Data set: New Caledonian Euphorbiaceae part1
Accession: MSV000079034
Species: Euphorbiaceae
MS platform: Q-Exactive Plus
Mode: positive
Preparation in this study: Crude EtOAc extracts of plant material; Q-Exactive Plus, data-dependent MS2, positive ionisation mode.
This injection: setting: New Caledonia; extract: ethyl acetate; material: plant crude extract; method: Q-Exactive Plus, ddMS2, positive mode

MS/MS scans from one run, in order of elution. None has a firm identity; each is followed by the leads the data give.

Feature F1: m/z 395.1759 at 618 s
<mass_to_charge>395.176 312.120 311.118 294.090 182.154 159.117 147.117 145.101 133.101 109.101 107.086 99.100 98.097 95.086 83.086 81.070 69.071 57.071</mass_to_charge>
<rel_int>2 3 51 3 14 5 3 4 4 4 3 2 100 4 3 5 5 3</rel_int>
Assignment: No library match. No confident formula. Small ions: 159.117 C12H15+, 98.097 C6H12N+, 81.070 C6H9+, 69.071 C5H9+.

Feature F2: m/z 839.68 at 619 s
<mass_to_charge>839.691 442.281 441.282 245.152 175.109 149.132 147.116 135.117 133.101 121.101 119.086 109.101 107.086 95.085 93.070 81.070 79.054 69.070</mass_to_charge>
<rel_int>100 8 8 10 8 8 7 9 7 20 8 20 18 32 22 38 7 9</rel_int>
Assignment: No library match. No confident formula. Small ions: 149.132 C11H17+, 147.116 C11H15+, 119.086 C9H11+, 109.101 C8H13+, 107.086 C8H11+, 95.085 C7H11+, 93.070 C7H9+, 81.070 C6H9+, 79.054 C6H7+, 69.070 C5H9+.

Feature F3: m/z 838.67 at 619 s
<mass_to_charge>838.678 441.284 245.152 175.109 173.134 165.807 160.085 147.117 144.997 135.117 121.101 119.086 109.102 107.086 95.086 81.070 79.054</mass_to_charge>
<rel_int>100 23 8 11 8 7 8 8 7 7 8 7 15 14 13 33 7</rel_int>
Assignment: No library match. No confident formula. Small ions: 147.117 C11H15+, 119.086 C9H11+, 109.102 C8H13+, 107.086 C8H11+, 95.086 C7H11+, 81.070 C6H9+, 79.054 C6H7+.

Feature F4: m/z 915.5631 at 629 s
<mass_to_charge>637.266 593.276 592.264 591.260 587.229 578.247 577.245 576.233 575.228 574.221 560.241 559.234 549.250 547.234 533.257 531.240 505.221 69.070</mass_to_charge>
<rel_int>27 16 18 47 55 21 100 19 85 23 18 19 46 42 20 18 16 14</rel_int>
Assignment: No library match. No confident formula. Small ions: 69.070 C5H9+.

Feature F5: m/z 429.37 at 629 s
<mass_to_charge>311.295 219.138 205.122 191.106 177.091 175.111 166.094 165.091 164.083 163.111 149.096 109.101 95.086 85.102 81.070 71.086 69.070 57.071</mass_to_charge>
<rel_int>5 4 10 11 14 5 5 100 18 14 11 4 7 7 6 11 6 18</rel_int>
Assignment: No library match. No confident formula. Small ions: 95.086 C7H11+, 85.102 C6H13+, 81.070 C6H9+, 71.086 C5H11+, 69.070 C5H9+, 57.071 C4H9+.

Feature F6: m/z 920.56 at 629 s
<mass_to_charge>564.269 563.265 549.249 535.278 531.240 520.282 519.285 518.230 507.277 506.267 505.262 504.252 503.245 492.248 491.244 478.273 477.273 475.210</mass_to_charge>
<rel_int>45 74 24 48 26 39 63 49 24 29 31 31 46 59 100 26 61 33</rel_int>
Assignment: Tentative composition C55H75N4O8+. The selected precursor is its M+1 isotope peak. Confidence 0.62.

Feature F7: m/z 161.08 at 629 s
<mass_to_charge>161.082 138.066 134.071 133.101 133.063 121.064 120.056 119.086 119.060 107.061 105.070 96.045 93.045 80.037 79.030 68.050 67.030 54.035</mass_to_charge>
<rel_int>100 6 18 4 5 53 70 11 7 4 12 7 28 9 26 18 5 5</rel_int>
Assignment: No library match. No confident formula. Small ions: 107.061 C6H7N2+, 93.045 C5H5N2+, 79.030 C4H3N2+, 68.050 C4H6N+, 67.030 C3H3N2+, 54.035 C3H4N+.

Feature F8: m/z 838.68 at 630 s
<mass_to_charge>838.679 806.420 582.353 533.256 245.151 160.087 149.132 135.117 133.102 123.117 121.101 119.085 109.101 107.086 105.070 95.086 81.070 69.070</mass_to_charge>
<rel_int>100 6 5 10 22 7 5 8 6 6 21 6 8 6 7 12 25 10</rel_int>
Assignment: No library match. No confident formula. Small ions: 160.087 C9H10N3+, 123.117 C9H15+, 119.085 C9H11+, 109.101 C8H13+, 107.086 C8H11+, 105.070 C8H9+, 95.086 C7H11+, 81.070 C6H9+, 69.070 C5H9+.

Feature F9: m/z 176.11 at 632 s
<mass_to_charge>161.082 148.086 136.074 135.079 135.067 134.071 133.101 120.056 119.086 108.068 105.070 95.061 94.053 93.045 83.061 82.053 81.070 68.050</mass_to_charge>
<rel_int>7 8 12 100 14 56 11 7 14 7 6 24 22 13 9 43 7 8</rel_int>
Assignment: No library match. No confident formula.

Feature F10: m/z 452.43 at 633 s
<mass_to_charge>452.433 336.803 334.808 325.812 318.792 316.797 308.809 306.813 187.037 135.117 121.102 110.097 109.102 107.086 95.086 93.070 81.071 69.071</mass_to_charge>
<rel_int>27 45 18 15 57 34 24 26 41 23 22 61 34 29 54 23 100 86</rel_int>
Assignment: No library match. No confident formula. Small ions: 110.097 C7H12N+, 109.102 C8H13+, 107.086 C8H11+, 95.086 C7H11+, 93.070 C7H9+, 81.071 C6H9+, 69.071 C5H9+.

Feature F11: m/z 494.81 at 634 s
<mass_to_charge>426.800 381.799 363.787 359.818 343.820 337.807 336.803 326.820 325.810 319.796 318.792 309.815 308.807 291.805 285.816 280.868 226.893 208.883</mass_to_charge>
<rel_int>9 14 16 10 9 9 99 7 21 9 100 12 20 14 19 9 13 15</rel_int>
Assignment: Reads as inorganic or metal-containing ion. Confidence 0.80.

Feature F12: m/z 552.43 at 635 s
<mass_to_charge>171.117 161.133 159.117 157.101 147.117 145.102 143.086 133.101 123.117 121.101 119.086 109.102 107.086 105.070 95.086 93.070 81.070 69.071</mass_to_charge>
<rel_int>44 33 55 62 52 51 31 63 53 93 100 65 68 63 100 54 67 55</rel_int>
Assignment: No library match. No confident formula. Small ions: 171.117 C13H15+, 161.133 C12H17+, 159.117 C12H15+, 157.101 C12H13+, 147.117 C11H15+, 145.102 C11H13+, 143.086 C11H11+, 123.117 C9H15+, 119.086 C9H11+, 109.102 C8H13+, 107.086 C8H11+, 105.070 C8H9+, 95.086 C7H11+, 93.070 C7H9+, 81.070 C6H9+, 69.071 C5H9+.

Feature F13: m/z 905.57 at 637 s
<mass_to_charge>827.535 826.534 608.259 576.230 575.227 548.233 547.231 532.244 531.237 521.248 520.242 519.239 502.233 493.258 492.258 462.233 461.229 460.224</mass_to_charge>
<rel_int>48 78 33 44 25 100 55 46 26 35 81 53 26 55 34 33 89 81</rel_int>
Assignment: Tentative composition C55H75N4O7+. The selected precursor is its M+2 isotope peak. Confidence 0.70.

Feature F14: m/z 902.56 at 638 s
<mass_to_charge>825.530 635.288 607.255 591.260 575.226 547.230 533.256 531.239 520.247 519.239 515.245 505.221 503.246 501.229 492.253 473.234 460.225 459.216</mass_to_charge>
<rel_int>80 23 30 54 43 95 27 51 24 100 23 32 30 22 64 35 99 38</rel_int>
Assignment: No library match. No confident formula.

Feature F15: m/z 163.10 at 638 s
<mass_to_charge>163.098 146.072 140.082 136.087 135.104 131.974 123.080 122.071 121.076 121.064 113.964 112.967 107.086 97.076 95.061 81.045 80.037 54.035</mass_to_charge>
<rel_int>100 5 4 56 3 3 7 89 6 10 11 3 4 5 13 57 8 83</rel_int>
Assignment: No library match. No confident formula. Small ions: 146.072 C8H8N3+, 121.076 C7H9N2+, 95.061 C5H7N2+, 81.045 C4H5N2+, 54.035 C3H4N+.
